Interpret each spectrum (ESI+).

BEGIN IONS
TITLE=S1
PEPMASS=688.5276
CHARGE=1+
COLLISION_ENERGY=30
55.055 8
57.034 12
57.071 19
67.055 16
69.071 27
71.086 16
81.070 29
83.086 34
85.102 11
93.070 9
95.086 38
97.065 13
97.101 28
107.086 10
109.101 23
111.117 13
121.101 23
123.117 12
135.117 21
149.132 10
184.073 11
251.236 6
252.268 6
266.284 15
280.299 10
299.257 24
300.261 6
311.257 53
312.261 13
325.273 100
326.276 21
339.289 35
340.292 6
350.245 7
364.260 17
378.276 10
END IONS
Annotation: Composition C38H75NO7P+; not identified further. Class: Glycerophospholipids. Confidence 1.00. Observed at 18.2 min.
Peaks: m/z 378.276 C23H38O4+•; m/z 364.260 C22H36O4+•; m/z 184.073 C5H15NO4P+; m/z 149.132 C11H17+; m/z 135.117 C10H15+; m/z 121.101 C9H13+; m/z 111.117 C8H15+; m/z 109.101 C8H13+; m/z 107.086 C8H11+; m/z 97.101 C7H13+; m/z 97.065 C6H9O+; m/z 95.086 C7H11+; m/z 93.070 C7H9+; m/z 85.102 C6H13+; m/z 83.086 C6H11+; m/z 81.070 C6H9+; m/z 71.086 C5H11+; m/z 69.071 C5H9+; m/z 67.055 C5H7+; m/z 57.071 C4H9+; m/z 57.034 C3H5O+; m/z 55.055 C4H7+

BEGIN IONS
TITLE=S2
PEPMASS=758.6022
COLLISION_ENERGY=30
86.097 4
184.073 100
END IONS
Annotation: C43H85NO7P+; most likely C43H84NO7P as [M+H]+. No structure assigned. Class: Glycerophospholipids. Confidence 0.87. The spectrum may be mixed. Observed at 18.2 min.
Peaks: m/z 184.073 C5H15NO4P+; m/z 86.097 C5H12N+

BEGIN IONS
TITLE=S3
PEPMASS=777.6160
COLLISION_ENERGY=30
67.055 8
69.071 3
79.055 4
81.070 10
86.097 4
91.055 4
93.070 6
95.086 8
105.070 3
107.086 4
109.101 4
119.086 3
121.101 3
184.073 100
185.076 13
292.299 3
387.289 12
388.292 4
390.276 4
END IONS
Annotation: By mass alone: 95.086 C7H11+, 93.070 C7H9+, 81.070 C6H9+, 67.055 C5H7+. Formula: undetermined. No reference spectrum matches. The spectrum may be mixed. Observed at 18.2 min.

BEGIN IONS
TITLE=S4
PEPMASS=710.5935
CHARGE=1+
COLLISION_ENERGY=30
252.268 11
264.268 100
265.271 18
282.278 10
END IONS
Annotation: Composition C42H80NO7+; not identified further. Observed at 18.2 min.

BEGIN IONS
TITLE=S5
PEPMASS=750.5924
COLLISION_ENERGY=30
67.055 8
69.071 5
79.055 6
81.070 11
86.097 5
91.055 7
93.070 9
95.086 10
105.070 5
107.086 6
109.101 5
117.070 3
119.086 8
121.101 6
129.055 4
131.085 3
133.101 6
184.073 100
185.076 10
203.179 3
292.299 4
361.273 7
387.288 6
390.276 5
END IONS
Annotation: By mass alone: 133.101 C10H13+, 121.101 C9H13+, 119.086 C9H11+, 107.086 C8H11+, 105.070 C8H9+, 95.086 C7H11+, 93.070 C7H9+, 91.055 C7H7+, 86.097 C5H12N+, 81.070 C6H9+, 79.055 C6H7+, 69.071 C5H9+, 67.055 C5H7+. Formula: undetermined. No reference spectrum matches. The spectrum may be mixed. Observed at 18.2 min.

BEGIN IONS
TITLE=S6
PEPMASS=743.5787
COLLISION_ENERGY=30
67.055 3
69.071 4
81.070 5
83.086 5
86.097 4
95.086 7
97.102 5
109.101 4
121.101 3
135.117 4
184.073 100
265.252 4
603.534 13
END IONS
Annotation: Likely the lipid PC O-34:3 (C42H80NO7P, [M+H]+). The selected precursor is its M+1 isotope peak. Confidence 0.81. Observed at 18.2 min.

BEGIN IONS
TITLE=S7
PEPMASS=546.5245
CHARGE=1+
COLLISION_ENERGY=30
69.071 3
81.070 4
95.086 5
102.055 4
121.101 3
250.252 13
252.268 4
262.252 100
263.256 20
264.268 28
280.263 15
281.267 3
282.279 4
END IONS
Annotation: Composition C36H68NO2+; not identified further. Observed at 18.2 min.

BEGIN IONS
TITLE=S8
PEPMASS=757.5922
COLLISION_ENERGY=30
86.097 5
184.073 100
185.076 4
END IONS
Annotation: Tentative composition C43H83NO7P+. The spectrum may be mixed. Observed at 18.2 min.

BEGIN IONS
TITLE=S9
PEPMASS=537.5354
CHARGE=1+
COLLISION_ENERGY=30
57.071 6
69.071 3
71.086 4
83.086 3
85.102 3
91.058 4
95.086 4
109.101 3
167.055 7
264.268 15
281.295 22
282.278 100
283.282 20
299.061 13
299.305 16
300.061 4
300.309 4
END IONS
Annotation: Composition C34H69N2O2+; not identified further. Observed at 18.2 min.

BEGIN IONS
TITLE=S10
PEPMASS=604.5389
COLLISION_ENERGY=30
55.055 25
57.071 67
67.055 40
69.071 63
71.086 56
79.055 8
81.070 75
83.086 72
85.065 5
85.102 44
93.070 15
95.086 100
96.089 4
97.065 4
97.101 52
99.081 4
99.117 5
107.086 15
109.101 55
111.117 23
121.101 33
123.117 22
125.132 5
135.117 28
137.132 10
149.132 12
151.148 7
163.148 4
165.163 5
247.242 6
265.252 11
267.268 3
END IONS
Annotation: By mass alone: 151.148 C11H19+, 149.132 C11H17+, 137.132 C10H17+, 135.117 C10H15+, 121.101 C9H13+, 111.117 C8H15+, 109.101 C8H13+, 107.086 C8H11+, 97.101 C7H13+, 95.086 C7H11+, 93.070 C7H9+, 85.102 C6H13+, 85.065 C5H9O+, 83.086 C6H11+, 81.070 C6H9+, 79.055 C6H7+, 71.086 C5H11+, 69.071 C5H9+, 67.055 C5H7+. Formula: undetermined. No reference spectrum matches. Observed at 18.2 min.

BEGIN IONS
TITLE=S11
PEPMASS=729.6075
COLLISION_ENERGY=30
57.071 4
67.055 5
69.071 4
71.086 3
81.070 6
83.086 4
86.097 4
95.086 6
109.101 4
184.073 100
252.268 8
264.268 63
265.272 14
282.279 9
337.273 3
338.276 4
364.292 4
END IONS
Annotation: By mass alone: 95.086 C7H11+, 81.070 C6H9+. Formula: undetermined. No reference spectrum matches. Observed at 18.2 min.

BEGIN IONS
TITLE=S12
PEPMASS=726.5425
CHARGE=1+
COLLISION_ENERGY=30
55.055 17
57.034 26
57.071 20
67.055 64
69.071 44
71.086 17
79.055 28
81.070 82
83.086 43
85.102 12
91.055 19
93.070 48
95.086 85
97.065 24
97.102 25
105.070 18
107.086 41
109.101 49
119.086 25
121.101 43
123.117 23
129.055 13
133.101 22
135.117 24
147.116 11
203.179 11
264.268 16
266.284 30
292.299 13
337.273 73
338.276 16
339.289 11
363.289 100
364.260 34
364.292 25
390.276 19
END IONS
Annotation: Composition C41H77NO7P+; not identified further. Class: Glycerophospholipids. Confidence 1.00. Observed at 18.3 min.
Peaks: m/z 390.276 C20H41NO4P+; m/z 364.260 C22H36O4+•; m/z 339.289 C21H39O3+; m/z 264.268 C18H34N+; m/z 203.179 C15H23+; m/z 147.116 C11H15+; m/z 135.117 C10H15+; m/z 133.101 C10H13+; m/z 129.055 C6H9O3+; m/z 121.101 C9H13+; m/z 119.086 C9H11+; m/z 109.101 C8H13+; m/z 107.086 C8H11+; m/z 105.070 C8H9+; m/z 97.102 C7H13+; m/z 97.065 C6H9O+; m/z 95.086 C7H11+; m/z 93.070 C7H9+; m/z 91.055 C7H7+; m/z 85.102 C6H13+; m/z 83.086 C6H11+; m/z 81.070 C6H9+; m/z 79.055 C6H7+; m/z 71.086 C5H11+; m/z 69.071 C5H9+; m/z 67.055 C5H7+; m/z 57.071 C4H9+; m/z 57.034 C3H5O+; m/z 55.055 C4H7+

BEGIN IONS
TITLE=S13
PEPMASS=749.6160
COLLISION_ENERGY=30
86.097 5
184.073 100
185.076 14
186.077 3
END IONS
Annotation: Tentatively the lipid PC O-33:1 (C41H82NO7P, [M+NH4]+). Another ion of the same compound would help confirm this. Confidence 0.58. The spectrum may be mixed. Observed at 18.3 min.
Peaks: m/z 184.073 C5H15NO4P+; m/z 86.097 C5H12N+

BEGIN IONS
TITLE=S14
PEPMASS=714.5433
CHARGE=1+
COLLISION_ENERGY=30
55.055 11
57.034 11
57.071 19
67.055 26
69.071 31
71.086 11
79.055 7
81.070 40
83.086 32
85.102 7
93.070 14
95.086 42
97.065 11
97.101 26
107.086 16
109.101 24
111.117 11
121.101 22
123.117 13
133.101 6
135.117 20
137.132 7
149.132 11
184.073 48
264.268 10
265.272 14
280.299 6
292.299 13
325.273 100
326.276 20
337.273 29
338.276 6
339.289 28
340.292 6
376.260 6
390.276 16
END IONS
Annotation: Composition C40H77NO7P+; not identified further. Class: Glycerophospholipids. Confidence 0.99. Observed at 18.3 min.
Peaks: m/z 376.260 C19H39NO4P+; m/z 339.289 C21H39O3+; m/z 264.268 C18H34N+; m/z 184.073 C5H15NO4P+; m/z 149.132 C11H17+; m/z 137.132 C10H17+; m/z 135.117 C10H15+; m/z 133.101 C10H13+; m/z 121.101 C9H13+; m/z 111.117 C8H15+; m/z 109.101 C8H13+; m/z 107.086 C8H11+; m/z 97.101 C7H13+; m/z 97.065 C6H9O+; m/z 95.086 C7H11+; m/z 93.070 C7H9+; m/z 85.102 C6H13+; m/z 83.086 C6H11+; m/z 81.070 C6H9+; m/z 79.055 C6H7+; m/z 71.086 C5H11+; m/z 69.071 C5H9+; m/z 67.055 C5H7+; m/z 57.071 C4H9+; m/z 57.034 C3H5O+; m/z 55.055 C4H7+

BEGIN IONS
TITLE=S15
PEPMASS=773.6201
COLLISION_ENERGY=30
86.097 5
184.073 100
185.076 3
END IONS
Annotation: Likely the lipid SM 38:2;O3 (C43H85N2O7P, [M+H]+). Confidence 0.87. Observed at 18.3 min.
Peaks: m/z 184.073 C5H15NO4P+; m/z 86.097 C5H12N+

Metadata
Sample origin: Cricetulus griseus
MS platform: Thermo Q Exactive Orbitrap
Sample metadata: extract: acidified chloroform/methanol (1:2); material: Golgi membrane from CHO cells; chromatography: Reversed phase; ACQUITY BEH C8 column (2.1 × 100 mm, 1.7 µm); Golgi membrane sample
Data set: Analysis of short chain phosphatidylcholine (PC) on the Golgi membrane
